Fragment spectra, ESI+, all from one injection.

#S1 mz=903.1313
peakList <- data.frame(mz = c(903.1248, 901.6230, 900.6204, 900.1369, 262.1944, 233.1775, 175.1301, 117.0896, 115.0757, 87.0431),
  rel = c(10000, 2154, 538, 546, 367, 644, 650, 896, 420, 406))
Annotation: Fragments with one fitting formula: 115.0757 C6H11O2+. Retention time: 535 s.

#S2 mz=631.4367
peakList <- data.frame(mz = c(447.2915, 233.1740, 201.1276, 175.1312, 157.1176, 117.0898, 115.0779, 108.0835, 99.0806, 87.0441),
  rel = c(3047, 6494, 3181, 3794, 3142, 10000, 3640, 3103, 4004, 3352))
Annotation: Fragments with one fitting formula: 99.0806 C6H11O+, 87.0441 C4H7O2+. Retention time: 532 s.

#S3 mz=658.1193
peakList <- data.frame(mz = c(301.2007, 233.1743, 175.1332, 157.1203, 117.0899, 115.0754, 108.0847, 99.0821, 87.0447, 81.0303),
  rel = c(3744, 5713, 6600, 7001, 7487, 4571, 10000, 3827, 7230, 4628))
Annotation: Fragments with one fitting formula: 115.0754 C6H11O2+. Retention time: 538 s.

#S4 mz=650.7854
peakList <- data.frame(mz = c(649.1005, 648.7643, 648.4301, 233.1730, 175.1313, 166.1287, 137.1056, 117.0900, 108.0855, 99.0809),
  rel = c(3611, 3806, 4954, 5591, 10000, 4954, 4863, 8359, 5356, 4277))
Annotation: Fragments with one fitting formula: 99.0809 C6H11O+. Retention time: 541 s.

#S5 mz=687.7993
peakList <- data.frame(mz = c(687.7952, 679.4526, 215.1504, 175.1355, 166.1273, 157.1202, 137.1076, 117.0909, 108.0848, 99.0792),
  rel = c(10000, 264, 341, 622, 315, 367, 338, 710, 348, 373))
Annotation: Fragments with one fitting formula: 137.1076 C8H13N2+, 117.0909 C6H13O2+. Retention time: 537 s.

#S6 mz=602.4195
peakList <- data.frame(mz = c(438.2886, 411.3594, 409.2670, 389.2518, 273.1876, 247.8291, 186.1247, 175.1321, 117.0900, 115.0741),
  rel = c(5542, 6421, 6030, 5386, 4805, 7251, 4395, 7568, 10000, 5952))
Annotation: No annotation. Retention time: 539 s.

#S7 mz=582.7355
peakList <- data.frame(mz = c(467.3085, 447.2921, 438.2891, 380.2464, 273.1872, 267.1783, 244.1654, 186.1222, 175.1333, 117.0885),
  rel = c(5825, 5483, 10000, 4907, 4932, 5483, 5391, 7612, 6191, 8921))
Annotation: Not annotated. Retention time: 531 s.

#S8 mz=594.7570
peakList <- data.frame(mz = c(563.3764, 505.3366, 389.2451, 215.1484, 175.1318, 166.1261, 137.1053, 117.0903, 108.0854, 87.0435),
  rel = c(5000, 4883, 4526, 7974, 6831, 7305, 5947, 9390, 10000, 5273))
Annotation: Fragments with one fitting formula: 87.0435 C4H7O2+. Retention time: 541 s.

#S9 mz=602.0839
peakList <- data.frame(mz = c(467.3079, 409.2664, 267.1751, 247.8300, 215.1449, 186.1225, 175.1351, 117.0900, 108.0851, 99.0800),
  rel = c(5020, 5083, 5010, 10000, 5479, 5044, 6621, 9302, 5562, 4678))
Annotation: No confident match or formula. Retention time: 539 s.

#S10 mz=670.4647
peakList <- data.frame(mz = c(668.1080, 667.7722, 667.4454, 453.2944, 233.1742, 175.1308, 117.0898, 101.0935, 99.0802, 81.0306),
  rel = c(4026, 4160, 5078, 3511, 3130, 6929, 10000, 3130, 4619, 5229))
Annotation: Fragments with one fitting formula: 99.0802 C6H11O+. Retention time: 552 s.

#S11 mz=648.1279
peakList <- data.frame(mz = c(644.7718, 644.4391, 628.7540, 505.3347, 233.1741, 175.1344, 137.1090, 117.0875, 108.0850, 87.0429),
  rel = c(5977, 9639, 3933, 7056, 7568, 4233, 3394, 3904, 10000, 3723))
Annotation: Unknown. Retention time: 553 s.

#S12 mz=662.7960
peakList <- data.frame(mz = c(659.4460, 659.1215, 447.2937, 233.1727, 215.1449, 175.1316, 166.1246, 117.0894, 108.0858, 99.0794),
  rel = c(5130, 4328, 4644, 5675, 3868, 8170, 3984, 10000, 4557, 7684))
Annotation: No annotation. Retention time: 550 s.

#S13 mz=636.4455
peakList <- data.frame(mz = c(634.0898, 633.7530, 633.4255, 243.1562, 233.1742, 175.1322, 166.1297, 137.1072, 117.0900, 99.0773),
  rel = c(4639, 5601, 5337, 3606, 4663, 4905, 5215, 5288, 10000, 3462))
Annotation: Fragments with one fitting formula: 137.1072 C8H13N2+. Retention time: 542 s.

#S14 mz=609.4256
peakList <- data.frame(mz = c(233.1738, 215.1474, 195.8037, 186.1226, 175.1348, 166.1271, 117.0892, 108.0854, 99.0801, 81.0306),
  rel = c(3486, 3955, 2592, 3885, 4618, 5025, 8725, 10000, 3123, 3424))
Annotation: Fragments with one fitting formula: 99.0801 C6H11O+. Retention time: 535 s.

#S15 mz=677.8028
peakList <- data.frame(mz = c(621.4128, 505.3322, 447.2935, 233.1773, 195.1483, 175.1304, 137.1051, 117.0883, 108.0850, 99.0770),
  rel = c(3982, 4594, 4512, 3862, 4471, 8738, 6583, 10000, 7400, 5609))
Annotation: No annotation. Retention time: 548 s.

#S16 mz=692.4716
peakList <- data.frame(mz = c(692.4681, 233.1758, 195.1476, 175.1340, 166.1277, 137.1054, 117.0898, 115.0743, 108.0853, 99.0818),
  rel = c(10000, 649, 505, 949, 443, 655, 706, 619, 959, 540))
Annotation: Unknown. Retention time: 547 s.

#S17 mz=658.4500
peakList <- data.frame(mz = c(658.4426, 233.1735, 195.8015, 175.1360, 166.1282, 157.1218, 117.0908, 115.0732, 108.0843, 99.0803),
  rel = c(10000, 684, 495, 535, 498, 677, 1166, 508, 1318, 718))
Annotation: Fragments with one fitting formula: 117.0908 C6H13O2+, 99.0803 C6H11O+. Retention time: 539 s.

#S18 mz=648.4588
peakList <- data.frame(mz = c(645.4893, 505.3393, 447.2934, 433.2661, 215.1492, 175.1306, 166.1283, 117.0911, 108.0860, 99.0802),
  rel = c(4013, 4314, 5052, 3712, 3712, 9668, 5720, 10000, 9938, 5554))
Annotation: Fragments with one fitting formula: 117.0911 C6H13O2+, 99.0802 C6H11O+. Retention time: 553 s.

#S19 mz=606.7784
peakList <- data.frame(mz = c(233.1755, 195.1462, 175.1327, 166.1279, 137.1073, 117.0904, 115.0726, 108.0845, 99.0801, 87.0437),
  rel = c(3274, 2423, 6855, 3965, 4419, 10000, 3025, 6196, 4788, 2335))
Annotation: Fragments with one fitting formula: 137.1073 C8H13N2+, 99.0801 C6H11O+, 87.0437 C4H7O2+. Retention time: 551 s.

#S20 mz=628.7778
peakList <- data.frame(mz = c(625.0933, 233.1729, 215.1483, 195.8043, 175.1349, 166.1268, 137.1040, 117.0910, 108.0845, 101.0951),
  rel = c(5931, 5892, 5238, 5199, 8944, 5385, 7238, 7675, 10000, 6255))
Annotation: Fragments with one fitting formula: 117.0910 C6H13O2+. Retention time: 544 s.

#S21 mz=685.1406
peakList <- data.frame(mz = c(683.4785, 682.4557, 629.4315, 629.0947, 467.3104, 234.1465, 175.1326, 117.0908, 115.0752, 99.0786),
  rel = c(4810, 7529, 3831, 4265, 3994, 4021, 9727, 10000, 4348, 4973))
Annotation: Fragments with one fitting formula: 117.0908 C6H13O2+, 115.0752 C6H11O2+. Retention time: 551 s.

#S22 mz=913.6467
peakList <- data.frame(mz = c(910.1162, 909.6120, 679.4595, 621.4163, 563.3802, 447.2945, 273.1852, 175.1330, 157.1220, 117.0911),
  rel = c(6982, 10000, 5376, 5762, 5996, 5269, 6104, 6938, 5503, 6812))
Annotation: Fragments with one fitting formula: 157.1220 C9H17O2+, 117.0911 C6H13O2+. Retention time: 536 s.

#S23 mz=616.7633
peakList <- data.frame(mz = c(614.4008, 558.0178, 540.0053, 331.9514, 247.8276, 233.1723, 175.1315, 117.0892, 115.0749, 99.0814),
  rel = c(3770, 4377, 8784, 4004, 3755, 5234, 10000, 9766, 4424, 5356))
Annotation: Likely inorganic or metal-containing ion. This scan alone may not settle the call. (p = 0.78). Retention time: 533 s.

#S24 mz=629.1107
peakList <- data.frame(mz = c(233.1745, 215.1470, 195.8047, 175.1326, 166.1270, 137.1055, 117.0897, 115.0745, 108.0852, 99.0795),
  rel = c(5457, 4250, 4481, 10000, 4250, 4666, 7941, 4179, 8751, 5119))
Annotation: Unknown. Retention time: 545 s.

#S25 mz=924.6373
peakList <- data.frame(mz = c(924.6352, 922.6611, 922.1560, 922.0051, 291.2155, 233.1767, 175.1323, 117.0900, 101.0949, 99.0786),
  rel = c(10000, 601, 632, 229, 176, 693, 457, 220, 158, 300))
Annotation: Unassigned. Retention time: 533 s.

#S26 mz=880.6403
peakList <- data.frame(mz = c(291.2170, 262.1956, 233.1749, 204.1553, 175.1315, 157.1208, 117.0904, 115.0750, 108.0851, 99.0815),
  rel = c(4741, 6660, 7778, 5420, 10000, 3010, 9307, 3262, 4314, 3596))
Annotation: Fragments with one fitting formula: 115.0750 C6H11O2+. Retention time: 541 s.

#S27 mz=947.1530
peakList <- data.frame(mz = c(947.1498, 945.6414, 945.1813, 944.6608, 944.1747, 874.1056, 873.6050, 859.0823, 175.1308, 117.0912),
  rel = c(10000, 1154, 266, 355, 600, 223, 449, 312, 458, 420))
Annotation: Fragments with one fitting formula: 117.0912 C6H13O2+. Retention time: 531 s.

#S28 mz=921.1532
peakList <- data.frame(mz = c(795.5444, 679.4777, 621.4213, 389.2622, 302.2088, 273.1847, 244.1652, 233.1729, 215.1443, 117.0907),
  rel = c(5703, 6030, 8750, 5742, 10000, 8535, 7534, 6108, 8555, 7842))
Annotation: Fragments with one fitting formula: 117.0907 C6H13O2+. Retention time: 548 s.

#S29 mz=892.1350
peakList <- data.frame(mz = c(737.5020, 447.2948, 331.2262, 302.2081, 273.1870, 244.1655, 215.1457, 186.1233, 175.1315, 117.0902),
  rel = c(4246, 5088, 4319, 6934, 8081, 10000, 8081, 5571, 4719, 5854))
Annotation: Unassigned. Retention time: 539 s.

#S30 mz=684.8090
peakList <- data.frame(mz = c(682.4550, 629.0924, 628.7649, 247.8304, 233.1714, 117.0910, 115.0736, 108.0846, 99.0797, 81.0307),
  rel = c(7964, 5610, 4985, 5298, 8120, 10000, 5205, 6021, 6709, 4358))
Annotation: Fragments with one fitting formula: 117.0910 C6H13O2+. Retention time: 549 s.

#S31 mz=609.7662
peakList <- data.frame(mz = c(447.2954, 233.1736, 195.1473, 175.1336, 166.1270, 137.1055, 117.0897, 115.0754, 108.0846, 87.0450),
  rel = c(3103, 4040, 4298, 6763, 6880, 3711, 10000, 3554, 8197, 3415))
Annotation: Fragments with one fitting formula: 115.0754 C6H11O2+. Retention time: 534 s.

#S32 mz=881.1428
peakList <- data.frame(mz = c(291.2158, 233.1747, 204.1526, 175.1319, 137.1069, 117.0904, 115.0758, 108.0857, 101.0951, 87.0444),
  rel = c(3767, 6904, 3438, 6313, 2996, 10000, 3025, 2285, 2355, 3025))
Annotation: Fragments with one fitting formula: 137.1069 C8H13N2+, 115.0758 C6H11O2+, 87.0444 C4H7O2+. Retention time: 541 s.

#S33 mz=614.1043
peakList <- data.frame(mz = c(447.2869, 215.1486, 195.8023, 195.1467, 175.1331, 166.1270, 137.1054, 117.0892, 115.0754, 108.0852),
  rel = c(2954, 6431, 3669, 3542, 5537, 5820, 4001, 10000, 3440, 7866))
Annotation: Fragments with one fitting formula: 115.0754 C6H11O2+. Retention time: 548 s.

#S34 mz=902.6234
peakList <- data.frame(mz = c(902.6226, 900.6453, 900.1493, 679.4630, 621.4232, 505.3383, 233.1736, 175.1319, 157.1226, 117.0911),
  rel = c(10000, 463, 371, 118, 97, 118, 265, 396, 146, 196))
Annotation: Fragments with one fitting formula: 157.1226 C9H17O2+, 117.0911 C6H13O2+. Retention time: 538 s.
